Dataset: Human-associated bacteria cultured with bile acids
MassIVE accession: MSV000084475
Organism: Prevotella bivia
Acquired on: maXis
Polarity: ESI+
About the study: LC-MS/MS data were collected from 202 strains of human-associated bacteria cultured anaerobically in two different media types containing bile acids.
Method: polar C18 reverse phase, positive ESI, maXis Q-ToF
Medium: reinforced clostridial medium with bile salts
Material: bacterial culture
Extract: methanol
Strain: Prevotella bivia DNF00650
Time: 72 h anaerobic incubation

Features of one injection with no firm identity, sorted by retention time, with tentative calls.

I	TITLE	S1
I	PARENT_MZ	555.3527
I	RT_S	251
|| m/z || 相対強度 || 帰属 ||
|| 120.032 || 0.090 ||  ||
|| 137.133 || 0.146 || C10H17+ ||
|| 195.143 || 0.095 ||  ||
|| 215.183 || 0.140 ||  ||
|| 221.149 || 0.101 ||  ||
|| 230.908 || 0.092 ||  ||
|| 309.175 || 0.151 ||  ||
|| 350.898 || 0.149 ||  ||
|| 357.279 || 1.000 || C24H37O2+ loss of C6H14O7 ||
|| 358.281 || 0.268 ||  ||
|| 379.839 || 0.097 ||  ||
|| 432.901 || 0.108 ||  ||
|| 435.245 || 0.092 ||  ||
|| 495.537 || 0.122 ||  ||
ID: Likely formula C30H50O9 ([M+H]+, ion C30H51O9+). Class: Steroids and steroid derivatives. Confidence 0.74.
Structure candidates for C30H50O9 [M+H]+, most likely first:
- CC(CCC(=O)O)C1CCC2C3CCC4CC(OC5OC(CO)C(O)C(O)C5O)CCC4(C)C3CC(O)C12C, p=0.39
- chenodeoxycholic acid-3-O-glucoside, CC(CCC(=O)O)C1CCC2C3C(O)CC4CC(OC5OC(CO)C(O)C(O)C5O)CCC4(C)C3CCC12C, p=0.06
- not listed, p=0.55

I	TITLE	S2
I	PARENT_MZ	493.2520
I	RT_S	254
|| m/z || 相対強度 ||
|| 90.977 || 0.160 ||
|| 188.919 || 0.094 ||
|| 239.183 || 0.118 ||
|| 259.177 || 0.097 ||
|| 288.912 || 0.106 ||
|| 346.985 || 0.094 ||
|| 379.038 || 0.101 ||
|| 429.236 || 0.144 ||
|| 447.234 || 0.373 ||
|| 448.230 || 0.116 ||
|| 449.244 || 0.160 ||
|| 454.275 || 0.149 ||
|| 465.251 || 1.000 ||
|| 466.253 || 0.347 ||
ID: Neutral losses: CH3NO to 448.230, CH2O2 + H2O to 429.236. No formula scored well. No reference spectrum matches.

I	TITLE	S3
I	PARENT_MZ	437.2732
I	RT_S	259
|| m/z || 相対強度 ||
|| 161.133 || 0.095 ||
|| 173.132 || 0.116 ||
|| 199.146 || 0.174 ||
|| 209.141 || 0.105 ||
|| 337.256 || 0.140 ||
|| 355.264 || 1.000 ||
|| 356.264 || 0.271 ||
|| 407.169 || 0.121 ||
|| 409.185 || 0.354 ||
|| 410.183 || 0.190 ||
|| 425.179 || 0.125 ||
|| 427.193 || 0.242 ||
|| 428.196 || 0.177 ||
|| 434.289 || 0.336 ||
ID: Fragments with one fitting formula: 161.133 C12H17+. No formula scored well. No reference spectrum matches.

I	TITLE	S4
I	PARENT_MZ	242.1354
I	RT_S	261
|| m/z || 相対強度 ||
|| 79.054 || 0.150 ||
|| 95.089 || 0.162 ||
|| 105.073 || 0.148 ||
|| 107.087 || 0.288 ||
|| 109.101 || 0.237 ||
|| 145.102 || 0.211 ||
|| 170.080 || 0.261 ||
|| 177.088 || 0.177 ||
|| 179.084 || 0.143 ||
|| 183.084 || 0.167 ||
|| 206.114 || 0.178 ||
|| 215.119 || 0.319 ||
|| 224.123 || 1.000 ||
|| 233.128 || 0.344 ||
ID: Neutral losses: 2 H2O to 206.114. No formula scored well. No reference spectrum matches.

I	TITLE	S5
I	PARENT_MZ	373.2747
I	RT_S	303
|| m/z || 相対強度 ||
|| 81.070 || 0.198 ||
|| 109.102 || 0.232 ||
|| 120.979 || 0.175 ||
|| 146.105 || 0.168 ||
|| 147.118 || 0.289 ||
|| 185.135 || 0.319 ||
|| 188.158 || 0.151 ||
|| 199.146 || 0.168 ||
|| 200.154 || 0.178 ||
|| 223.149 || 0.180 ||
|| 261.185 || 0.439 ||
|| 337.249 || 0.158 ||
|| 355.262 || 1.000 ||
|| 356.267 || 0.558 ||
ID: Ion formula C24H37O3+; adduct and structure open. Much of the strong signal is not assigned to this ion.

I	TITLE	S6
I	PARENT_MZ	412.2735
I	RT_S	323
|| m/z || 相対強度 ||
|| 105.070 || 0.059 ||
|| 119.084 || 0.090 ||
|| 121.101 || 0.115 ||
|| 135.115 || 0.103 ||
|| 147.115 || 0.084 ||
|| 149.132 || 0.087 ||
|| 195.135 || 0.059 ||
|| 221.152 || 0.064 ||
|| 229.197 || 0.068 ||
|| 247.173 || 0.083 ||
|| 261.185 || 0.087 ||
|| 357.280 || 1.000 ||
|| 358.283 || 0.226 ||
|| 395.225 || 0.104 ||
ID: Fragments with one fitting formula: 149.132 C11H17+, 121.101 C9H13+, 105.070 C8H9+. No formula scored well. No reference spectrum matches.

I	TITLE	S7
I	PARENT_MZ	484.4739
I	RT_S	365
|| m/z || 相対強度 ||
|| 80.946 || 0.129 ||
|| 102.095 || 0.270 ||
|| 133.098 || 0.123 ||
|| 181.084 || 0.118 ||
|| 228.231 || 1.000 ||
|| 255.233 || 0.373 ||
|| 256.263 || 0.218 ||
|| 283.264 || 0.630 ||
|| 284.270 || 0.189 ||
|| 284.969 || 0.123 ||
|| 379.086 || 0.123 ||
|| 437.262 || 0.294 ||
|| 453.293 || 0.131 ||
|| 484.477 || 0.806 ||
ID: Ranked ion formulas (unconfirmed): C30H62NO3+ 0.50. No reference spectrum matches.

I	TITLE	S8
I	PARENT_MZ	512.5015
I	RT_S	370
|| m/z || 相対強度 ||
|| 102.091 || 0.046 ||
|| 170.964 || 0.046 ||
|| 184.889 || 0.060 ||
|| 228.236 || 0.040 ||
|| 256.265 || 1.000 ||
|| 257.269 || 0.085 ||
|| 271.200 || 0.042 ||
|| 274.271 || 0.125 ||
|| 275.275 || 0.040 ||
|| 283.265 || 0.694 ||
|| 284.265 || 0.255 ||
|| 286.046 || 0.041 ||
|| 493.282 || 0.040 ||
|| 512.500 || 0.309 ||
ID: Ion formula C32H66NO3+; adduct and structure open. A better scan would help confirm this.
